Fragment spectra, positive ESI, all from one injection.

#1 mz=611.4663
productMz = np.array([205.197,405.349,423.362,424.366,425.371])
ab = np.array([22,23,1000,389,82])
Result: C39H63O5+; most likely C39H62O5 as [M+H]+. No structure assigned. Elutes at 373 s.
Peak assignments: 423.362: C30H47O+

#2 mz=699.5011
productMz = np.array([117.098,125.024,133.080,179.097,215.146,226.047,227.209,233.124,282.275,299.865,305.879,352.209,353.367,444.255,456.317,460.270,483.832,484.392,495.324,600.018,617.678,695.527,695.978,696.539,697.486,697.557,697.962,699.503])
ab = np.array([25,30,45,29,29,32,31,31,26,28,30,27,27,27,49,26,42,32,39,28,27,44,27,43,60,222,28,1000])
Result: Reads as inorganic or metal-containing ion. A better scan would help confirm this. Elutes at 376 s.

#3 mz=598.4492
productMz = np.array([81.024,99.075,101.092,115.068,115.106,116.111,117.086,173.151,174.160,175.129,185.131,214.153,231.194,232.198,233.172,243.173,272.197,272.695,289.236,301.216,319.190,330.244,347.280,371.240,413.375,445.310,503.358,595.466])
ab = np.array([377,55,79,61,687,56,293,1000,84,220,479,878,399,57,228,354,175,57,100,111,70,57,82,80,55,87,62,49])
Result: C30H64NO10+; most likely C30H60O10 as [M+NH4]+. No structure assigned. A better scan would help confirm this. Elutes at 377 s.
Peak assignments: 173.151: C10H21O2+; 185.131: C14H17+; 231.194: C13H27O3+; 233.172: C12H25O4+; 243.173: C17H23O+; 289.236: C16H33O4+; 301.216: C20H29O2+; 319.190: C19H27O4+; 347.280: C19H39O5+; 503.358: C27H51O8+ loss of C3H13NO2

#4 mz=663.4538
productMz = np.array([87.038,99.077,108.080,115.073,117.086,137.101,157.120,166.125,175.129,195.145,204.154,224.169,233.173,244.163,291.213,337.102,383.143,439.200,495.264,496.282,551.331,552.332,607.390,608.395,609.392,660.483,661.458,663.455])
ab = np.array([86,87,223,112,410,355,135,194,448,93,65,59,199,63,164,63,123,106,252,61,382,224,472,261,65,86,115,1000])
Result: The ion is C42H64O4P+. A better scan would help confirm this. Elutes at 377 s.

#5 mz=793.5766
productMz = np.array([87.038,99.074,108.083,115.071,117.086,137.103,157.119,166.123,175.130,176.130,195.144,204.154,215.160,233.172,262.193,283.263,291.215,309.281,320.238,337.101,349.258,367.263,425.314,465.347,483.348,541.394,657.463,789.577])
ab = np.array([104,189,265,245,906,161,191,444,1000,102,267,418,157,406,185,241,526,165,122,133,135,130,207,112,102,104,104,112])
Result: The ion is C44H83NaO8P+. This ion alone may not settle the call. Much of the strong signal is not assigned to this ion. Elutes at 378 s.

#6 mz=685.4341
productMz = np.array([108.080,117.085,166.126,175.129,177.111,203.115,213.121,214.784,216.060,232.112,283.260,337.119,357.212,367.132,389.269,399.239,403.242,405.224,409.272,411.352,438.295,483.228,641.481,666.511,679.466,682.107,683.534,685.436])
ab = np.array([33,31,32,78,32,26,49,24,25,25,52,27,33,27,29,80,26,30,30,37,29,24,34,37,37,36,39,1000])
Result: The ion is C42H63NaO4P+. This ion alone may not settle the call. Elutes at 379 s.

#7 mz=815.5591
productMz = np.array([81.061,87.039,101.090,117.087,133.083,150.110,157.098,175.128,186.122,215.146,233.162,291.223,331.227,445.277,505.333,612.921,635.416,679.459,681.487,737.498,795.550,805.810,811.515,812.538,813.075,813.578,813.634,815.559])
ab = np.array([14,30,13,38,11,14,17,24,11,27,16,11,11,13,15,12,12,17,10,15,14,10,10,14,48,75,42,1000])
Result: Best ion formula, uncertain: C46H81NaO8P+. This ion alone may not settle the call. Elutes at 380 s.

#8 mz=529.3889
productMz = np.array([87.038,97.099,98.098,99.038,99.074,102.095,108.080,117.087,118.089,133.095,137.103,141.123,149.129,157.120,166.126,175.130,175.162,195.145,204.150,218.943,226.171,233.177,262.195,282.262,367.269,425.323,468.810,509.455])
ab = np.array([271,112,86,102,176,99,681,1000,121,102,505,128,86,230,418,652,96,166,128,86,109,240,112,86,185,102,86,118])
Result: Best ion formula, uncertain: C33H53O5+. This ion alone may not settle the call. Much of the strong signal is not assigned to this ion. Elutes at 381 s.

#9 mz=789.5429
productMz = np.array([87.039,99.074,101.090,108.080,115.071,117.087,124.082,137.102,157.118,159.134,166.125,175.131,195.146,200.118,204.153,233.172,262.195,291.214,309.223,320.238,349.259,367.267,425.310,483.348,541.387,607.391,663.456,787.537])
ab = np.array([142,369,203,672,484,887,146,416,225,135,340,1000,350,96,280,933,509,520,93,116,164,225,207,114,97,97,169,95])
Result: Best ion formula, uncertain: C46H78O8P+. This ion alone may not settle the call. Much of the strong signal is not assigned to this ion. Elutes at 383 s.

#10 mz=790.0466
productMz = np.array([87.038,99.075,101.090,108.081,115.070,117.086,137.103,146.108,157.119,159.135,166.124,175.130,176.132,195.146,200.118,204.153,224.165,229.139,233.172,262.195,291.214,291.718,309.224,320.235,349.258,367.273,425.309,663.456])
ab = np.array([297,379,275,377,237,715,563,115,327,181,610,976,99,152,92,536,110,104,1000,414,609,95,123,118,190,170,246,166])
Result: By mass alone: 166.124 C10H16NO+, 108.081 C7H10N+. No confident formula. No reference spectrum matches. Elutes at 384 s.

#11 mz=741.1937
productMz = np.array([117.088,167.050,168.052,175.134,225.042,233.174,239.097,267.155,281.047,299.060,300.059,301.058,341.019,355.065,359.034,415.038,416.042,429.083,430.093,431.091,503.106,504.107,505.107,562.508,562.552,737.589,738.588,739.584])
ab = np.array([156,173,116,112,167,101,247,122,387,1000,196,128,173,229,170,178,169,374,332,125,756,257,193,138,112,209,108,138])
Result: Reads as siloxane background ion. Elutes at 386 s.

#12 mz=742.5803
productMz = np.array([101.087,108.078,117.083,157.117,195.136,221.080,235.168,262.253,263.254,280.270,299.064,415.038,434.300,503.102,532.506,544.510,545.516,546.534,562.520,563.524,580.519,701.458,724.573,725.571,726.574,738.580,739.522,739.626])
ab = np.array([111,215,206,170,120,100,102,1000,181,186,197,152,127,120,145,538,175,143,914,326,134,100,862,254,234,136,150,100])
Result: C42H80NO9+; most likely C42H79NO9 as [M+H]+. No structure assigned. Class: Sphingolipids. A better scan would help confirm this. Elutes at 387 s.
Peak assignments: 195.136: C12H19O2+; 221.080: C12H13O4+; 235.168: C15H23O2+; 262.253: C18H32N+; 532.506: C35H66NO2+; 544.510: C36H66NO2+; 562.520: C36H68NO3+; 724.573: C42H78NO8+ loss of H2O

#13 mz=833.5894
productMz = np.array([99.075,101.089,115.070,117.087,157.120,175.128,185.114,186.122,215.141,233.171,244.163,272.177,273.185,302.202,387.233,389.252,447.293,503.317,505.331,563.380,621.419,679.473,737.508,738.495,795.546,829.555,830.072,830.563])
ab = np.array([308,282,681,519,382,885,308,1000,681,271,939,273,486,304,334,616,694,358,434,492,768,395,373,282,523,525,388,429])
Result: Best ion formula, uncertain: C48H83NO8P+. The selected precursor is its M+1 isotope peak. Elutes at 389 s.

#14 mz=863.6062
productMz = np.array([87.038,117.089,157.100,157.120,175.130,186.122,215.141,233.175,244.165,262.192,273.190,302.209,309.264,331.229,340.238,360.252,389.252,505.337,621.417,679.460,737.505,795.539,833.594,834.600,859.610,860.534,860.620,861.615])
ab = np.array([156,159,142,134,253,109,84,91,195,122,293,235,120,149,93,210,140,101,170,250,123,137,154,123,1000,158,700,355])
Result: Precursor loses CH2O to 833.594, C5H8 to 795.539. No confident formula. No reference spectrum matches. Elutes at 392 s.

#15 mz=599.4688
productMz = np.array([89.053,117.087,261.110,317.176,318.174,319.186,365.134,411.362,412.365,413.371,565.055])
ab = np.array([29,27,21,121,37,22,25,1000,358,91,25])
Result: C38H63O5+; most likely C38H62O5 as [M+H]+. No structure assigned. A better scan would help confirm this. Elutes at 395 s.
Ranked candidates for C38H62O5 [M+H]+: CCC(CCC(C)C1CCC2C3C(=O)C=C4CC(OC(=O)CCCCCCCC(=O)O)CCC4(C)C3CCC12C)C(C)C (in silico) (11%); something else (89%)
Peak assignments: 317.176: C19H25O4+; 411.362: C29H47O+

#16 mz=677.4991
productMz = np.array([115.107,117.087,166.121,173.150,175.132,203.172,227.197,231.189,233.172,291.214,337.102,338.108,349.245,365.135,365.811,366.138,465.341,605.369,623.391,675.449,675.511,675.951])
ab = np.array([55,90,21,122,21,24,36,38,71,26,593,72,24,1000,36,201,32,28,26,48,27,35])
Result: Best ion formula, uncertain: C37H70N2NaO7+. A better scan would help confirm this. Elutes at 397 s.

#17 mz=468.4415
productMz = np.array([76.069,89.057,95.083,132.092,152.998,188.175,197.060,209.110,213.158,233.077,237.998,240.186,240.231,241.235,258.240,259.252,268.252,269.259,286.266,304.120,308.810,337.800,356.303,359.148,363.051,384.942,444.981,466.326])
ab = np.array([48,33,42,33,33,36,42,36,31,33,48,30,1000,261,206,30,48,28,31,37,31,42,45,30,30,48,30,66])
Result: Best ion formula, uncertain: C29H58NO3+. Class: Fatty Acyls. Elutes at 400 s.
Peak assignments: 240.231: C15H30NO+; 258.240: C15H32NO2+

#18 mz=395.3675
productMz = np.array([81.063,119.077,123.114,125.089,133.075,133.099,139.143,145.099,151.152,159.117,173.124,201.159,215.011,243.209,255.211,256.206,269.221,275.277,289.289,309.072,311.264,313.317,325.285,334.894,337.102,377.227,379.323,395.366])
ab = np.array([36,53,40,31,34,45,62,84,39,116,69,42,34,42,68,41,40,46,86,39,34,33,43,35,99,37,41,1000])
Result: Best ion formula, uncertain: C29H47+. A better scan would help confirm this. Elutes at 402 s.

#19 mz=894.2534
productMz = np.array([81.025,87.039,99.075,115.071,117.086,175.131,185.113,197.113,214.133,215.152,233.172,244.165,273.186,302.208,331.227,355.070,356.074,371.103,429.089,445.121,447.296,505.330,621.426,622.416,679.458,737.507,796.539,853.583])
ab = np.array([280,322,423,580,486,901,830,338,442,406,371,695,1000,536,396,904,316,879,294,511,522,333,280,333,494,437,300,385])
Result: Reads as siloxane background ion. A better scan would help confirm this. Elutes at 410 s.

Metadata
Organism or sample type: Homo sapiens
Mass spectrometer: maXis
Run details: material: skin; clinical group: healthy
Dataset: DrugMetabolism
Tags: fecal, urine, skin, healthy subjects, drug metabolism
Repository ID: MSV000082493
